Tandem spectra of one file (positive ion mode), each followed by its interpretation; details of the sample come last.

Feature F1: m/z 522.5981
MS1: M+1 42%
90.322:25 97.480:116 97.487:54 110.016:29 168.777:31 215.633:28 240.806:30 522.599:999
Tentative composition C36H76N+. A better scan would help confirm this. RT 14.8 min. Collision energy 25.

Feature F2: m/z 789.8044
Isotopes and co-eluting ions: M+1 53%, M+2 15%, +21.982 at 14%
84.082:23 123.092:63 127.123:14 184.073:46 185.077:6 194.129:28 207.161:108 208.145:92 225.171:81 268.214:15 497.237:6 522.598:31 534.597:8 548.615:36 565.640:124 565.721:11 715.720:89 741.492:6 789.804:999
Small ions: 127.123 C7H15N2+, 123.092 C7H11N2+, 84.082 C5H10N+. RT 14.8 min. Collision energy 25.

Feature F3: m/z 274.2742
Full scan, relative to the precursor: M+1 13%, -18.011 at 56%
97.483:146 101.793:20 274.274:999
Tentative composition C16H36NO2+. A better scan would help confirm this. RT 14.7 min. Collision energy 25.

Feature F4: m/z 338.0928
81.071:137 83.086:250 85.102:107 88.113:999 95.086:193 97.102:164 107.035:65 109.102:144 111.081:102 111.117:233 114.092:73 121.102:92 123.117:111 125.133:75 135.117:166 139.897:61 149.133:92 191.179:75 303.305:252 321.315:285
Small ions: 135.117 C10H15+, 125.133 C9H17+, 123.117 C9H15+, 121.102 C9H13+, 114.092 C6H12NO+, 111.117 C8H15+, 111.081 C7H11O+, 109.102 C8H13+, 107.035 C4H3N4+, 97.102 C7H13+, 95.086 C7H11+, 88.113 C5H14N+, 85.102 C6H13+, 83.086 C6H11+. The spectrum may be mixed. RT 14.8 min. Collision energy 25.

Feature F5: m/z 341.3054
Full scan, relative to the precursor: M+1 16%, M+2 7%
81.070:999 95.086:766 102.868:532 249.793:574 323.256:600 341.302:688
Tentative composition C21H41O3+. (p = 0.88). RT 14.8 min. Collision energy 25.
Fragment ions: 81.070 = C6H9+ | 95.086 = C7H11+
Chance of each structure for C21H40O3 [M+H]+: methyl 3-oxoicosanoate, CCCCCCCCCCCCCCCCCC(=O)CC(=O)OC: 7% | not listed: 93%

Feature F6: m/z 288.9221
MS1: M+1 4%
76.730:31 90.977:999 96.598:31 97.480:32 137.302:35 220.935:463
Reads as inorganic or metal-containing ion. A better scan would help confirm this. (p = 0.78). RT 14.7 min. Collision energy 25.

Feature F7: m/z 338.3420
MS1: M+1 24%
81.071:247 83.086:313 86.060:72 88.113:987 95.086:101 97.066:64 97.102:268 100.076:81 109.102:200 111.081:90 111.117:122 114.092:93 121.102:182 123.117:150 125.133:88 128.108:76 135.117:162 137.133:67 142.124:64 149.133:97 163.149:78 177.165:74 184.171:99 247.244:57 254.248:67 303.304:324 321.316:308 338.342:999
C22H44NO+; most likely C22H43NO as [M+H]+. No structure assigned. Likely class: Fatty Acyls. (p = 0.93). RT 14.8 min. Collision energy 25.
Fragment ions: 81.071 = C6H9+ | 83.086 = C6H11+ | 86.060 = C4H8NO+ | 88.113 = C5H14N+ | 95.086 = C7H11+ | 97.066 = C6H9O+ | 97.102 = C7H13+ | 100.076 = C5H10NO+ | 109.102 = C8H13+ | 111.081 = C7H11O+ | 111.117 = C8H15+ | 114.092 = C6H12NO+ | 121.102 = C9H13+ | 123.117 = C9H15+ | 125.133 = C9H17+ | 128.108 = C7H14NO+ | 135.117 = C10H15+ | 137.133 = C10H17+ | 142.124 = C8H16NO+ | 149.133 = C11H17+ | 163.149 = C12H19+ | 177.165 = C13H21+ | 184.171 = C11H22NO+ | 254.248 = C16H32NO+ (loss of C6H12) | 321.316 = C22H41O+ (loss of NH3) | 338.342 = C22H44NO+ precursor

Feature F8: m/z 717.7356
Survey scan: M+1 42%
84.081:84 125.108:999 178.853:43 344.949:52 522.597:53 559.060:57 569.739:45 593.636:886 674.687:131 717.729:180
Small ions: 125.108 C7H13N2+, 84.081 C5H10N+. Tentative formulas, best first: C46H93N4O+, score 0.16. RT 14.8 min. Collision energy 25.

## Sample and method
Sample origin: Homo sapiens
MS platform: Thermo Q Exactive Orbitrap
Extract: methanol-chloroform lipid extraction
Genotype: STBD1 knockdown (shSTBD1)
Method: positive ion mode
Medium: DMEM with 10% fetal bovine serum
Strain: RCC4
Material: renal cancer cells
Study: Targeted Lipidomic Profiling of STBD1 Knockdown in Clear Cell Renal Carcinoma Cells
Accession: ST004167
